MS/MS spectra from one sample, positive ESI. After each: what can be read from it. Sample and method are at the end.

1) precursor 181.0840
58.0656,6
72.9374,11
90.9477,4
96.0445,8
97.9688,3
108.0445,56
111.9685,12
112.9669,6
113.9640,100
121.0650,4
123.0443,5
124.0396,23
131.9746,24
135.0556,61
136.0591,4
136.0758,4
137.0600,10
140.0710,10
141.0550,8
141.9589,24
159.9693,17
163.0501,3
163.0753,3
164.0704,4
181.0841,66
Ion formula C8H14NaO3+; adduct and structure open. Another ion of the same compound would help confirm this. Much of the strong signal is not assigned to this ion. Eluted at 74 s.

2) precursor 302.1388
52.9052,2
55.0547,11 C4H7+
59.0495,2 C3H7O+
66.9907,2
79.0776,2
83.0493,3 C5H7O+
84.0446,2 C4H6NO+
86.0965,2 C5H12N+
90.9765,2
100.0757,3 C5H10NO+
101.0599,13 C5H9O2+
105.0699,8 C8H9+ (loss of C9H11NO4)
107.0230,2
137.0600,2 C8H9O2+ (loss of C9H11NO2)
202.0866,41 C12H12NO2+ (loss of C5H8O2)
203.0903,5
264.1620,2
265.9586,2
270.7723,2
272.0920,2 C15H14NO4+ (loss of C2H6)
302.1386,100 precursor
Ion formula probably C17H20NO4+. Estimated probability 0.73. Eluted at 82 s.

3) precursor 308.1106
55.0548,1 C4H7+
60.0449,3 C2H6NO+
70.0289,1 C3H4NO+
84.0808,1 C5H10N+
101.0599,1 C5H9O2+
117.0661,3
120.0811,11 C8H10N+ (loss of C5H9NaO6)
145.0611,3
145.9195,1
163.0757,1 C10H11O2+ (loss of C3H8NNaO4)
166.0865,14 C9H12NO2+ (loss of C4H7NaO4)
176.1320,1
177.1026,2
199.8930,1
207.1130,1
208.1086,1
213.0762,1 C10H13O5+ (loss of C3H6NNaO)
217.0861,1 C13H13O3+ (loss of H6NNaO3)
223.1080,5
232.1680,1
242.0786,2
260.0897,7 C12H15NNaO4+ (loss of CH4O2)
261.0934,1
263.1030,12
290.1002,1 C13H17NNaO5+ (loss of H2O)
308.1107,100 precursor
Ion formula probably C13H19NNaO6+. Estimated probability 0.69. Eluted at 77 s.

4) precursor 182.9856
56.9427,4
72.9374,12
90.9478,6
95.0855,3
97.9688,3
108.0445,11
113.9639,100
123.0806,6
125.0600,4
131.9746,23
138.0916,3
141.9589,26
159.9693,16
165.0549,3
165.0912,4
Likely inorganic or metal-containing ion. Estimated probability 0.80. Eluted at 82 s.

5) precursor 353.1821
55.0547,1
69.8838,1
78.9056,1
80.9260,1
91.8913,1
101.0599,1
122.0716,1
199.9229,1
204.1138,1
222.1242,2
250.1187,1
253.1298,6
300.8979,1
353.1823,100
Fragments with one fitting formula: 122.0716 C6H8N3+, 101.0599 C5H9O2+, 55.0547 C4H7+. Formula candidates: C16H25N4O5+ (score 0.26, explains 63%). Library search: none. Eluted at 76 s.

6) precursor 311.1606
55.0547,15 C4H7+
83.0493,7 C5H7O+
101.0599,34 C5H9O2+
111.0555,62 C5H7N2O+
112.0588,3
175.0345,4 C5H7N2O5+ (loss of C10H16)
193.0978,8 C10H13N2O2+ (loss of C5H10O3)
211.1081,78 C10H15N2O3+ (loss of C5H8O2)
212.1118,8
311.1603,100 precursor
Ion formula C15H23N2O5+; adduct and structure open. A better scan would help confirm this. Estimated probability 0.94. Eluted at 72 s.

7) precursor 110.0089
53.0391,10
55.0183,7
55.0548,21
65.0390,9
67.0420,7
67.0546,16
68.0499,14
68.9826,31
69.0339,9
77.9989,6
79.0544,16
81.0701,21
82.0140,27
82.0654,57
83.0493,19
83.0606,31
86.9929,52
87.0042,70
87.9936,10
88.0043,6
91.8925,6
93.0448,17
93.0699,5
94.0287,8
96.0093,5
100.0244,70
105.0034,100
Likely magnesium adduct ion: MgC3H4NO2+. Estimated probability 0.79. Eluted at 80 s.

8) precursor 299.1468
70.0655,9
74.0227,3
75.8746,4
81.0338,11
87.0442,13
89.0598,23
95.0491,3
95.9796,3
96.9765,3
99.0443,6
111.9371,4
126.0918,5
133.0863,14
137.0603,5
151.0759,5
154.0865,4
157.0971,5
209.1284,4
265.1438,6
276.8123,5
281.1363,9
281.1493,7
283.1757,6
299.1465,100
Precursor loses H2O to 281.1363. Formula candidates: C11H19N6O4+ (score 0.82, explains 66%). The first would be C11H18N6O4 as [M+H]+. Assuming C11H19N6O4+: main product ions: 281.1363 C11H17N6O3+, 157.0971 C7H13N2O2+, 154.0865 C8H12NO2+, 133.0863 C6H13O3+, 126.0918 C7H12NO+, 99.0443 C5H7O2+, 95.0491 C6H7O+, 89.0598 C4H9O2+, 87.0442 C4H7O2+, 81.0338 C5H5O+, 70.0655 C4H8N+. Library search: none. Eluted at 81 s.

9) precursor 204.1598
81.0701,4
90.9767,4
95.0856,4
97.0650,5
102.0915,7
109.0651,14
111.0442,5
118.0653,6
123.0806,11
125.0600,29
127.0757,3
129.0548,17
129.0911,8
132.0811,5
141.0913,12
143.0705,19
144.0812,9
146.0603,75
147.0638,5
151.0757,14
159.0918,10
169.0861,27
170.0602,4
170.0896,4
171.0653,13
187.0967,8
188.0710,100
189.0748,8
Ion formula probably C10H22NO3+. The call may need more than this one scan. Much of the strong signal is not assigned to this ion. Eluted at 75 s.

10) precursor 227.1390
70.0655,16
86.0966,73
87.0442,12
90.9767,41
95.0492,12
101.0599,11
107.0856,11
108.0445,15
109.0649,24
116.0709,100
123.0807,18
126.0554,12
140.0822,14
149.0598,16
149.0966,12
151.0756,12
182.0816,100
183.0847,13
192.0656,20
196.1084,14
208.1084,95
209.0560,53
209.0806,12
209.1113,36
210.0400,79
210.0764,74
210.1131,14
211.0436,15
Ion formula probably C11H19N2O3+. Eluted at 77 s.

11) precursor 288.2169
55.0547,4 C4H7+
57.9671,4
64.0630,4
72.0811,46 C4H10N+
73.9977,4
74.0967,5 C4H12N+
81.0337,100 C5H5O+
85.0650,5 C5H9O+
90.9768,14
100.0758,7 C5H10NO+ (loss of C10H20O3)
118.0864,9 C5H12NO2+ (loss of C10H18O2)
143.1181,27
152.0708,4 C8H10NO2+ (loss of C7H20O2)
171.1129,17
172.9816,5
189.1234,9
196.0974,5
198.1131,9
209.0810,6
220.7500,4
226.1073,7
244.1181,10
255.0877,5
261.0551,10
270.0980,5
271.1081,6
275.1154,16
Ion formula probably C15H30NO4+. Estimated probability 0.81. Eluted at 73 s.

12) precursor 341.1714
55.0548,6 C4H7+
83.0492,3
87.0442,3
101.0599,10 C5H9O2+
141.0664,9 C6H9N2O2+
156.8652,3
163.0756,5 C10H11O2+ (loss of C6H14N2O4)
241.1183,84 C11H17N2O4+ (loss of C5H8O2)
242.1222,7
341.1714,100 precursor
Ion formula probably C16H25N2O6+. Another ion of the same compound would help confirm this. Estimated probability 0.65. Eluted at 73 s.

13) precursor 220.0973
55.0548,17 C4H7+ (loss of C8H7NO3)
58.0656,99 C3H8N+ (loss of C9H6O3)
73.0288,7 C3H5O2+ (loss of C9H9NO)
79.0545,7 C6H7+ (loss of C6H7NO3)
87.0442,7 C4H7O2+ (loss of C8H7NO)
89.0598,7
91.0543,34 C7H7+ (loss of C5H7NO3)
93.0700,13 C7H9+ (loss of C5H5NO3)
101.0599,30 C5H9O2+ (loss of C7H5NO)
113.9639,11
119.0494,100 C8H7O+ (loss of C4H7NO2)
120.0528,7
120.0811,7 C8H10N+ (loss of C4H4O3)
121.0651,18 C8H9O+ (loss of C4H5NO2)
122.0966,12 C8H12N+ (loss of C4H2O3)
124.0760,73 C7H10NO+ (loss of C5H4O2)
135.0443,24 C8H7O2+ (loss of C4H7NO)
141.9590,11
155.9748,17
163.0390,26 C9H7O3+ (loss of C3H7N)
165.0549,27 C9H9O3+ (loss of C3H5N)
166.1228,25
176.0708,19 C10H10NO2+ (loss of C2H4O)
177.1389,7
177.9565,11
178.1229,98
179.1266,7
200.9727,12
Ion formula probably C12H14NO3+. A better scan would help confirm this. Estimated probability 0.83. Eluted at 72 s.

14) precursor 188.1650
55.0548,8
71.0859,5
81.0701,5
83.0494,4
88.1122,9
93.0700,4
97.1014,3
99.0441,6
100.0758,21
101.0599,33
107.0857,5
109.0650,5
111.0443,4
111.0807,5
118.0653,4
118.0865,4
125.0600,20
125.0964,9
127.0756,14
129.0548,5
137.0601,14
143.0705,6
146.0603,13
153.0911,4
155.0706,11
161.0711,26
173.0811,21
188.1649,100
Likely formula C10H21NO2 ([M+H]+, ion C10H22NO2+). Eluted at 78 s.

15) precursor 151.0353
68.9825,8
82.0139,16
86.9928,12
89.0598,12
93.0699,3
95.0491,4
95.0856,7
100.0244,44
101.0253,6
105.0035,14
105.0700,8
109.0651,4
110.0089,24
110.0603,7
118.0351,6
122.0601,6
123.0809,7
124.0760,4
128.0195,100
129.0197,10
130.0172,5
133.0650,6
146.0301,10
Likely magnesium adduct ion: MgC5H7N2O2+. Estimated probability 0.79. Eluted at 82 s.

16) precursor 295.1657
55.0548,23 C4H7+
59.0496,5 C3H7O+
83.0494,8 C5H7O+
84.0445,4 C4H6NO+
86.0966,21 C5H12N+
87.0442,2 C4H7O2+
91.8912,2
101.0599,41 C5H9O2+ (loss of C10H14N2O2)
102.0551,2 C4H8NO2+ (loss of C11H15NO2)
102.0631,2
120.0811,13 C8H10N+ (loss of C7H13NO4)
128.0711,2
149.1075,15 C9H13N2+ (loss of C6H10O4)
164.9950,1
165.0544,2 C9H9O3+ (loss of C6H14N2O)
166.0866,13 C9H12NO2+ (loss of C6H11NO2)
167.0898,2
177.1026,28 C10H13N2O+ (loss of C5H10O3)
178.1060,4
182.0813,2 C9H12NO3+ (loss of C6H11NO)
182.1294,2
190.0325,1
195.1133,25 C10H15N2O2+ (loss of C5H8O2)
196.1168,3
197.0385,2
231.1127,8 C13H15N2O2+ (loss of C2H8O2)
277.1186,4
295.1654,100 precursor
[M+H]+ of C15H22N2O4; a weak lead is H-Leu-Tyr-OH, CC(C)CC(N)C(=O)NC(Cc1ccc(O)cc1)C(=O)O or something close to it. A better scan would help confirm this. Estimated probability 0.62. Eluted at 75 s.
Structure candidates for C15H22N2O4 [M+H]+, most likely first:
Ile-Tyr, CCC(C)C(N)C(=O)NC(Cc1ccc(O)cc1)C(=O)O, p=0.06
H-Leu-Tyr-OH, CC(C)CC(N)C(=O)NC(Cc1ccc(O)cc1)C(=O)O, p=0.04
not listed, p=0.90

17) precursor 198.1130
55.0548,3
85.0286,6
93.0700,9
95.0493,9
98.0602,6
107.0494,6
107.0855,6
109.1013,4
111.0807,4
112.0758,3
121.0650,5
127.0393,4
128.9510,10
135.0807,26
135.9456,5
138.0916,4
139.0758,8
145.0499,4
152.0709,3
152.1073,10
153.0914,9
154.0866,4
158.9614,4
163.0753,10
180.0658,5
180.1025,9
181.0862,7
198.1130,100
Precursor loses H2O to 180.1025, H2O + NH3 to 163.0753, CH3NO to 153.0914, CH2O2 to 152.1073. Fragments with one fitting formula: 154.0866 C8H12NO2+, 153.0914 C9H13O2+, 152.1073 C9H14NO+, 152.0709 C8H10NO2+, 139.0758 C8H11O2+, 138.0916 C8H12NO+, 135.0807 C9H11O+, 127.0393 C6H7O3+, 121.0650 C8H9O+, 112.0758 C6H10NO+, 111.0807 C7H11O+, 109.1013 C8H13+, 107.0855 C8H11+, 107.0494 C7H7O+, 98.0602 C5H8NO+, 95.0493 C6H7O+, 93.0700 C7H9+, 85.0286 C4H5O2+, 55.0548 C4H7+. No formula scored well. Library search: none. Eluted at 77 s.

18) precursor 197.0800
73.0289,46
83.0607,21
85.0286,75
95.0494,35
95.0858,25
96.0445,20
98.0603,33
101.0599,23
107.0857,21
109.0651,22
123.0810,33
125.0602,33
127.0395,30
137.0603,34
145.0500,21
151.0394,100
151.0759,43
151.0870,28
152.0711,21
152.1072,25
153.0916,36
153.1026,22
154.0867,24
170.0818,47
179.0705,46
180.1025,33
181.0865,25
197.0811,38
Precursor loses H2O to 179.0705, C2H6O to 151.0394. Fragments with one fitting formula: 153.0916 C9H13O2+, 152.0711 C8H10NO2+, 151.0870 C8H11N2O+, 151.0759 C9H11O2+, 145.0500 C6H9O4+, 137.0603 C8H9O2+, 127.0395 C6H7O3+, 125.0602 C7H9O2+, 123.0810 C8H11O+, 109.0651 C7H9O+, 107.0857 C8H11+, 101.0599 C5H9O2+, 95.0858 C7H11+, 95.0494 C6H7O+, 85.0286 C4H5O2+, 73.0289 C3H5O2+. No formula scored well. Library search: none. Eluted at 80 s.

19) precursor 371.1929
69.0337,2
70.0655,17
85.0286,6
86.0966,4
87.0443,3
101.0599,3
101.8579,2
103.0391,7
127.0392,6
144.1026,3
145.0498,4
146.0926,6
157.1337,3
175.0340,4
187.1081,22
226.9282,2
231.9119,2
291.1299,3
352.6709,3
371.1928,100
Formula candidates: C16H27N4O6+ (score 0.65, explains 80%). The first would be C16H26N4O6 as [M+H]+. Assuming C16H27N4O6+: fragments: 291.1299 C10H19N4O6+, 187.1081 C8H15N2O3+, 157.1337 C8H17N2O+, 146.0926 C5H12N3O2+, 145.0498 C6H9O4+, 144.1026 C7H14NO2+, 127.0392 C6H7O3+, 103.0391 C4H7O3+, 101.0599 C5H9O2+, 87.0443 C4H7O2+, 86.0966 C5H12N+, 85.0286 C4H5O2+, 70.0655 C4H8N+, 69.0337 C4H5O+. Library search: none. Eluted at 73 s.

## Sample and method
Species: Homo sapiens
Instrument: Q Exactive
Study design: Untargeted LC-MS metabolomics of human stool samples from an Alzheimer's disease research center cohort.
Sample: material: stool
Study: U19 Stanford ADRC Samples
